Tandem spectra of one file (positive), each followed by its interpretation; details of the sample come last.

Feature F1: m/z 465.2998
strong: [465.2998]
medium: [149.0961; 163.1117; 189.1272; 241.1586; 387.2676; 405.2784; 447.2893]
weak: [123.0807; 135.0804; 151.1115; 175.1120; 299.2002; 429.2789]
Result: Ion formula probably C30H41O4+. (p = 0.54). Retention 6.3 min.
Assigned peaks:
  465.2998: C30H41O4+ (precursor)
  447.2893: C30H39O3+
  429.2789: C30H37O2+
  405.2784: C28H37O2+
  387.2676: C28H35O+
  299.2002: C20H27O2+
  241.1586: C17H21O+
  189.1272: C13H17O+
  175.1120: C12H15O+
  163.1117: C11H15O+
  151.1115: C10H15O+
  149.0961: C10H13O+
  135.0804: C9H11O+
  123.0807: C8H11O+

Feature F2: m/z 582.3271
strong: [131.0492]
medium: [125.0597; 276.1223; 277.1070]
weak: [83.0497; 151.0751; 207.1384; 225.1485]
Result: Ion C30H48NO10+, likely [M+NH4]+ of C30H44O10; structure open. (p = 0.75). Retention 6.6 min.
Assigned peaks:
  277.1070: C15H17O5+
  276.1223: C15H18NO4+
  225.1485: C13H21O3+
  125.0597: C7H9O2+

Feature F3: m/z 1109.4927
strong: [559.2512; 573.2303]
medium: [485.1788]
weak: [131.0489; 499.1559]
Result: Ion formula probably C53H82KO22+. Another ion of the same compound would help confirm this. Some main peaks are unassigned, so the spectrum may be mixed. Retention 6.6 min.

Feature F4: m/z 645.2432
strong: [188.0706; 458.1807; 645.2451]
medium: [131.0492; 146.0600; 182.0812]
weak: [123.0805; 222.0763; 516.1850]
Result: Ion formula probably C33H39O13+. What was isolated is the M+2 isotope of that ion. (p = 0.61). Retention 5.3 min.

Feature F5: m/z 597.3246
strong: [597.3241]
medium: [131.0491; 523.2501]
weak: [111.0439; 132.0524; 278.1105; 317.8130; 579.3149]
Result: Neutral losses: H2O to 579.3149. Retention 6.2 min.

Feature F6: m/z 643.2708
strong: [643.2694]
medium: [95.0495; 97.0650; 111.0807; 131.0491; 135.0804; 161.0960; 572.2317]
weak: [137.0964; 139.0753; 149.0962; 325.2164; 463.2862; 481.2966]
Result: Ion formula probably C29H43N2O14+. Another ion of the same compound would help confirm this. (p = 0.78). Retention 5.0 min.
Assigned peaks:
  643.2694: C29H43N2O14+ (precursor)
  325.2164: C22H29O2+
  161.0960: C11H13O+
  149.0962: C10H13O+
  139.0753: C8H11O2+
  137.0964: C9H13O+
  135.0804: C9H11O+
  111.0807: C7H11O+
  97.0650: C6H9O+
  95.0495: C6H7O+

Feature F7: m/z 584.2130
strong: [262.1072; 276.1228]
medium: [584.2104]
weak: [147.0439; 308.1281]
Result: Tentative formulas, best first: C30H34NO11+ (score 0.69, explains 96%). Assuming C30H34NO11+: peaks explained: 276.1228 C15H18NO4+, 262.1072 C14H16NO4+, 147.0439 C9H7O2+. Retention 5.6 min.

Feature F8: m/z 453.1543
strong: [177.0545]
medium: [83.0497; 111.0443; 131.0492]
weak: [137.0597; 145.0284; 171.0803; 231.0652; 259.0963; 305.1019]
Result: Ion formula probably C25H25O8+. (p = 0.77). Retention 6.3 min.
Assigned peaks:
  259.0963: C15H15O4+
  177.0545: C10H9O3+
  145.0284: C9H5O2+
  111.0443: C6H7O2+
  83.0497: C5H7O+

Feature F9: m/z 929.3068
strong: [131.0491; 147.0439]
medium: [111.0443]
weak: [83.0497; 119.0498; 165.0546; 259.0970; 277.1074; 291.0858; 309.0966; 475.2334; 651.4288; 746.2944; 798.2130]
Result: Ion C43H54NaO21+, likely [M+Na]+ of C43H54O21; structure open. Likely class: Flavonoids. Another ion of the same compound would help confirm this. (p = 0.81). Retention 5.3 min.
Assigned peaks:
  277.1074: C15H17O5+
  259.0970: C15H15O4+
  165.0546: C9H9O3+
  147.0439: C9H7O2+
  119.0498: C8H7O+
  111.0443: C6H7O2+
  83.0497: C5H7O+

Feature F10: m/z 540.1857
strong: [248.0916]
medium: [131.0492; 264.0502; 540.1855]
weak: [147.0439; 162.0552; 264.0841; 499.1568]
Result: Tentative formulas, best first: C28H30NO10+ (score 0.72, explains 93%); C21H35NO13P+ (score 0.19, explains 100%). Assuming C28H30NO10+: peaks explained: 264.0502 C12H10NO6+, 248.0916 C13H14NO4+. Retention 4.9 min.

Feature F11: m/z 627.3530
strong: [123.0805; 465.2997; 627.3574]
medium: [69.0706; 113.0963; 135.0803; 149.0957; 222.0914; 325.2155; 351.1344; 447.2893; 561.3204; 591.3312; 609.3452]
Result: Ion formula probably C36H51O9+. (p = 0.85). Retention 5.9 min.
Assigned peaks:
  627.3574: C36H51O9+ (precursor)
  609.3452: C36H49O8+
  591.3312: C36H47O7+
  561.3204: C35H45O6+
  465.2997: C30H41O4+
  447.2893: C30H39O3+
  325.2155: C22H29O2+
  149.0957: C10H13O+
  135.0803: C9H11O+
  123.0805: C8H11O+
  113.0963: C7H13O+
  69.0706: C5H9+

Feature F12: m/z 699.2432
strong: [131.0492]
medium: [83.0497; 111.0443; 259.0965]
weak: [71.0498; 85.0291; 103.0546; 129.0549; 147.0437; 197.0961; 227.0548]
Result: Ion formula probably C35H40KN4O9+. Another ion of the same compound would help confirm this. (p = 0.50). Retention 6.0 min.
Assigned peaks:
  111.0443: C6H7O2+
  83.0497: C5H7O+
  71.0498: C4H7O+

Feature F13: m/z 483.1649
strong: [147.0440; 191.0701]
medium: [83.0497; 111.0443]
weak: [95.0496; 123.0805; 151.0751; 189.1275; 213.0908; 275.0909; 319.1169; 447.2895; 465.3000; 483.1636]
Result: Tentative formulas, best first: C26H27O9+ (score 0.81, explains 89%). Assuming C26H27O9+: main product ions: 319.1169 C17H19O6+, 275.0909 C15H15O5+, 213.0908 C14H13O2+, 191.0701 C11H11O3+, 147.0440 C9H7O2+, 123.0805 C8H11O+, 111.0443 C6H7O2+, 83.0497 C5H7O+. Retention 5.9 min.

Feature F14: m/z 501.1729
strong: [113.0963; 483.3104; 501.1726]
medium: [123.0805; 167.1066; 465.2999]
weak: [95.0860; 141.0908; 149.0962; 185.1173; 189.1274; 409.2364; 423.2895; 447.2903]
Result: Ion formula probably C24H30NaO10+. (p = 0.80). Retention 5.3 min.
Assigned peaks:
  501.1726: C24H30NaO10+ (precursor)
  189.1274: C13H17O+
  185.1173: C10H17O3+
  167.1066: C10H15O2+
  149.0962: C10H13O+
  141.0908: C8H13O2+
  123.0805: C8H11O+
  113.0963: C7H13O+
  95.0860: C7H11+

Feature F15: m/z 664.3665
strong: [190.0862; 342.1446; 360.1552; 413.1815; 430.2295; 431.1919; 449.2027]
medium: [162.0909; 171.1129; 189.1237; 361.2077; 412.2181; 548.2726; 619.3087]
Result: Neutral losses: C2H7N to 619.3087. Retention 6.2 min.

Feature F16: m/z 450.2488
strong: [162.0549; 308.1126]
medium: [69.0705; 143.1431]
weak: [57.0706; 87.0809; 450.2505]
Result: Tentative formulas, best first: C24H36NO7+ (score 0.82, explains 100%). Assuming C24H36NO7+: main product ions: 308.1126 C15H18NO6+, 162.0549 C9H8NO2+, 143.1431 C9H19O+, 87.0809 C5H11O+, 69.0705 C5H9+. Retention 6.5 min.

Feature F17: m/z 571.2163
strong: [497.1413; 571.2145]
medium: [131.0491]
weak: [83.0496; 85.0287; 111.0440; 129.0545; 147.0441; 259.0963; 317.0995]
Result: Ion formula probably C28H36NaO11+. Another ion of the same compound would help confirm this. (p = 0.80). Retention 6.5 min.
Assigned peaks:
  571.2145: C28H36NaO11+ (precursor)
  497.1413: C24H26NaO10+
  317.0995: C15H18NaO6+
  111.0440: C6H7O2+
  83.0496: C5H7O+

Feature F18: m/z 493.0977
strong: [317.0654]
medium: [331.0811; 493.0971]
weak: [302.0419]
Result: Ion formula probably C22H21O13+. Likely class: Flavonoids. (p = 0.82). Retention 5.0 min.
Assigned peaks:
  493.0971: C22H21O13+ (precursor)
  331.0811: C17H15O7+
  317.0654: C16H13O7+

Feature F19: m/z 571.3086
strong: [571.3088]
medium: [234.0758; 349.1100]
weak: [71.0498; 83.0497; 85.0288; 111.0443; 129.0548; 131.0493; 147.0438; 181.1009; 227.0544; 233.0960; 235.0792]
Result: Low-mass fragments fit 111.0443 C6H7O2+, 85.0288 C4H5O2+, 83.0497 C5H7O+, 71.0498 C4H7O+. Retention 5.4 min.

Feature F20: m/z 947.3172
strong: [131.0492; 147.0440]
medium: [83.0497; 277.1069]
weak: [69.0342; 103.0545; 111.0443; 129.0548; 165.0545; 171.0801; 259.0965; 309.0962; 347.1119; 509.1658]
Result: Low-mass fragments fit 111.0443 C6H7O2+, 83.0497 C5H7O+. Retention 5.3 min.

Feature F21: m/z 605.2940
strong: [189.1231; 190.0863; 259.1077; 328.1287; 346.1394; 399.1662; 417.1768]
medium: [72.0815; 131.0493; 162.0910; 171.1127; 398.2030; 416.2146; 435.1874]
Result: Low-mass fragments fit 72.0815 C4H10N+. Retention 6.0 min.

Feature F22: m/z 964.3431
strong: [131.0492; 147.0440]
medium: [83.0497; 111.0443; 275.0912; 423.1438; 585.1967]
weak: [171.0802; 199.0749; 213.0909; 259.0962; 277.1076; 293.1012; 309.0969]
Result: Ion formula probably C45H58NO22+. Another ion of the same compound would help confirm this. (p = 0.53). Retention 5.1 min.
Assigned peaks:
  585.1967: C30H33O12+
  423.1438: C24H23O7+
  293.1012: C15H17O6+
  275.0912: C15H15O5+
  259.0962: C15H15O4+
  213.0909: C14H13O2+
  171.0802: C12H11O+
  147.0440: C9H7O2+
  111.0443: C6H7O2+
  83.0497: C5H7O+

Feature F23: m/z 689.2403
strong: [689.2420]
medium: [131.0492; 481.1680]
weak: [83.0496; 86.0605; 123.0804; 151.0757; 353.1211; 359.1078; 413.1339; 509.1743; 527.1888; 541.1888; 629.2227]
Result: Ion formula probably C32H42NaO15+. (p = 0.72). Retention 5.8 min.
Assigned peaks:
  689.2420: C32H42NaO15+ (precursor)
  629.2227: C30H38NaO13+
  541.1888: C23H34NaO13+
  527.1888: C26H32NaO10+
  481.1680: C21H30NaO11+
  359.1078: C26H15O2+
  353.1211: C15H22NaO8+
  151.0757: C9H11O2+
  123.0804: C8H11O+
  83.0496: C5H7O+

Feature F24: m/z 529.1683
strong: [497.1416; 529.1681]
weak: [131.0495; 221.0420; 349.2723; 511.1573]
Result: Ion formula probably C25H30NaO11+. Another ion of the same compound would help confirm this. (p = 0.89). Retention 5.6 min.
Assigned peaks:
  529.1681: C25H30NaO11+ (precursor)
  497.1416: C24H26NaO10+

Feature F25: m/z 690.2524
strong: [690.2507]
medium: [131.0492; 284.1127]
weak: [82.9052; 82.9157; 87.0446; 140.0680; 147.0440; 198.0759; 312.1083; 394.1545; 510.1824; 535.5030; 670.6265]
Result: Low-mass fragments fit 87.0446 C4H7O2+. Tentative formulas, best first: C35H41NNaO12+ (score 0.09, explains 76%). Retention 5.9 min.

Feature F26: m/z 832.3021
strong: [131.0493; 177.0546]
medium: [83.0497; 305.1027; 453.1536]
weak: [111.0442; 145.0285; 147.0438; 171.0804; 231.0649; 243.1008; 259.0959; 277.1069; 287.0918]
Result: Ion formula probably C40H50NO18+. (p = 0.60). Retention 6.3 min.
Assigned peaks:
  453.1536: C25H25O8+
  305.1027: C16H17O6+
  287.0918: C16H15O5+
  277.1069: C15H17O5+
  259.0959: C15H15O4+
  177.0546: C10H9O3+
  171.0804: C12H11O+
  145.0285: C9H5O2+
  111.0442: C6H7O2+
  83.0497: C5H7O+

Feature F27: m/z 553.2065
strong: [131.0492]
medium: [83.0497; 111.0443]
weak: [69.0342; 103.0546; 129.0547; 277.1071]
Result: Ion formula probably C30H33O10+. (p = 0.64). Retention 5.4 min.
Candidates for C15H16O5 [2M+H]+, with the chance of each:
  O=C(C=Cc1ccccc1)OC1COC2C(O)COC12 30%
  something else 70%
Assigned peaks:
  277.1071: C15H17O5+
  111.0443: C6H7O2+
  83.0497: C5H7O+

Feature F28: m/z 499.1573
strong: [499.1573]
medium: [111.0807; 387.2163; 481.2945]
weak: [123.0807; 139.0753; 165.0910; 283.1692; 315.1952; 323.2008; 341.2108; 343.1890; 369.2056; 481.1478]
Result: Ion formula probably C24H28NaO10+. (p = 0.65). Retention 5.0 min.
Assigned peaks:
  499.1573: C24H28NaO10+ (precursor)
  481.1478: C24H26NaO9+
  283.1692: C19H23O2+
  165.0910: C10H13O2+
  139.0753: C8H11O2+
  123.0807: C8H11O+
  111.0807: C7H11O+

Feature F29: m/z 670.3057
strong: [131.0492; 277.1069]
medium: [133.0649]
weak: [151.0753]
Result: Ion C32H48NO14+, likely [M+NH4]+ of C32H44O14; structure open. A better scan would help confirm this. (p = 0.73). Retention 5.0 min.
Assigned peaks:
  277.1069: C15H17O5+
  133.0649: C9H9O+

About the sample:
Organism: Veronicastrum virginicum
MS platform: Orbitrap Fusion
Material: flower
Setting: botanical garden, adult live plants
Title: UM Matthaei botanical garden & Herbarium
